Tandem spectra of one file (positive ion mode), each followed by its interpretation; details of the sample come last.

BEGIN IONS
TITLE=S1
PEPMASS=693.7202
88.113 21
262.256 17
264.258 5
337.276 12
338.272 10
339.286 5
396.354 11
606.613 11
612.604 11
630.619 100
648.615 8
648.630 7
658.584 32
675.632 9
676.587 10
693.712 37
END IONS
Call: Likely inorganic or metal-containing ion. A better scan would help confirm this. Observed at 8.7 min.

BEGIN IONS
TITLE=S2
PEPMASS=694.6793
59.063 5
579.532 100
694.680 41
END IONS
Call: Likely inorganic or metal-containing ion. Observed at 8.7 min.

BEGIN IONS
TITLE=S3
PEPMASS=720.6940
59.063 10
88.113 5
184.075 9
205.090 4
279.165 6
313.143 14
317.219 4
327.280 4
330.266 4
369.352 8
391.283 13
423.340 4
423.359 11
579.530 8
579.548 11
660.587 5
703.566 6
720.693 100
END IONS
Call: Candidate ion formulas, none certain: C45H90N3O3+ (63% of fragment height). Fragments with one fitting formula: 88.113 C5H14N+. Observed at 8.7 min.

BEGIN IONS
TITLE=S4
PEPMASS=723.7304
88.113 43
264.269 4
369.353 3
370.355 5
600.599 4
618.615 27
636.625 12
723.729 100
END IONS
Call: Candidate ion formulas, none certain: C46H95N2O3+ (52% of fragment height). Fragments with one fitting formula: 88.113 C5H14N+. Observed at 8.7 min.

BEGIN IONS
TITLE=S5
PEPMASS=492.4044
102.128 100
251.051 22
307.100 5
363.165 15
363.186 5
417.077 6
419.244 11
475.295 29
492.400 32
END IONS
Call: Candidate ion formulas, none certain: C30H54NO4+ (37% of fragment height). Fragments with one fitting formula: 102.128 C6H16N+. Observed at 8.8 min.

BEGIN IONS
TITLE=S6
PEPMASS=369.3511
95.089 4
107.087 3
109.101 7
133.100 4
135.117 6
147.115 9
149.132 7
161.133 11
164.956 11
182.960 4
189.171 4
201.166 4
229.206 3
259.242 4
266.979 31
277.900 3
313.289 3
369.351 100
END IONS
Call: Ion formula C27H45+; adduct and structure open. A better scan would help confirm this. Observed at 8.8 min.

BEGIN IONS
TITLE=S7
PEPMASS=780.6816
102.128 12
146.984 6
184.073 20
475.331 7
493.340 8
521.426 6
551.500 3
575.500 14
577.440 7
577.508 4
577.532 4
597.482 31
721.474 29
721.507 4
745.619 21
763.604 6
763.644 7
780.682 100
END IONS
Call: Fragments with one fitting formula: 102.128 C6H16N+. Observed at 8.9 min.

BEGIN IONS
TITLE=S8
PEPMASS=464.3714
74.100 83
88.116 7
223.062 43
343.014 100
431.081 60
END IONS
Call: Ion formula probably C28H50NO4+. A better scan would help confirm this. Much of the strong signal is not assigned to this ion. Observed at 8.9 min.

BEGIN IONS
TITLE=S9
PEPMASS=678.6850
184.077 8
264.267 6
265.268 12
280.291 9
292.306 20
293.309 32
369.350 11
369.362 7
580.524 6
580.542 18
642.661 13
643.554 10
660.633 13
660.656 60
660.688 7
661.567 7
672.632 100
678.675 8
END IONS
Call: Likely inorganic or metal-containing ion. Observed at 8.9 min.

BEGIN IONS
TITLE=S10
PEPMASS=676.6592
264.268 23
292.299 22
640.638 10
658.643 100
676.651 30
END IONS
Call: Ion formula C44H86NO3+; adduct and structure open. Observed at 8.9 min.

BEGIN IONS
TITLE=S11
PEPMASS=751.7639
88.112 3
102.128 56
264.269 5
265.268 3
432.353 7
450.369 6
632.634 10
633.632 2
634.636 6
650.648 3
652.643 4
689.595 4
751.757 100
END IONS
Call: Candidate ion formulas, none certain: C48H99N2O3+ (48% of fragment height). Fragments with one fitting formula: 102.128 C6H16N+, 88.112 C5H14N+. Observed at 8.9 min.

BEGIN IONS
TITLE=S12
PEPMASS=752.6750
88.112 18
102.128 100
103.088 20
103.131 19
264.269 21 C18H34N+
392.306 13 C28H40O+•
465.381 12 C28H51NO4+•
479.365 12
521.459 26 C33H61O4+
523.444 9
523.461 26
549.488 28 C35H65O4+
551.478 16
551.519 19
614.618 13
632.635 73 C42H82NO2+
633.639 27
650.649 7 C42H84NO3+
END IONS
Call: Ion formula probably C46H90NO6+. Observed at 9.0 min.

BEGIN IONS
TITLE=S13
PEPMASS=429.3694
81.075 3
163.103 4
165.092 40 C10H13O2+
177.093 4
191.101 12
219.133 7
383.327 12
429.371 100 precursor
END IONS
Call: Ion formula C29H49O2+; adduct and structure open. A better scan would help confirm this. Observed at 9.0 min.
Chance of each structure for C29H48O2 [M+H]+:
CC(=CCCC(C)CCCC1(C)CCc2c(C)c(O)c(C)c(C)c2O1)CCCC(C)C, p=24%
C=C(C)C(CCC(C)CCCC(C)C)CCC1(C)CCc2c(C)c(O)c(C)c(C)c2O1, p=3%
Cc1c(C)c2c(c(C)c1O)CCC(C)(CCCC(C)CCCC(C)CCC1CC1C)O2, p=3%
not listed, p=70%

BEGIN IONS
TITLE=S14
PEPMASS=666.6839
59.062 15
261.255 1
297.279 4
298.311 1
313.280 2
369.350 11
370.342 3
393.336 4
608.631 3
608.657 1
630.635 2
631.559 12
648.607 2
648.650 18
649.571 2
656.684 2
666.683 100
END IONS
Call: Likely inorganic or metal-containing ion. A better scan would help confirm this. Observed at 9.0 min.

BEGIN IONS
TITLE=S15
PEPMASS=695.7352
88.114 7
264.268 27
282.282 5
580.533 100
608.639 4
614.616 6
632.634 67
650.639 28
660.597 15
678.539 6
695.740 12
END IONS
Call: Likely inorganic or metal-containing ion. Observed at 9.0 min.

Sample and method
Source: Homo sapiens
Clinical group: metabolic syndrome
Time: visit 3
Material: plasma
Study: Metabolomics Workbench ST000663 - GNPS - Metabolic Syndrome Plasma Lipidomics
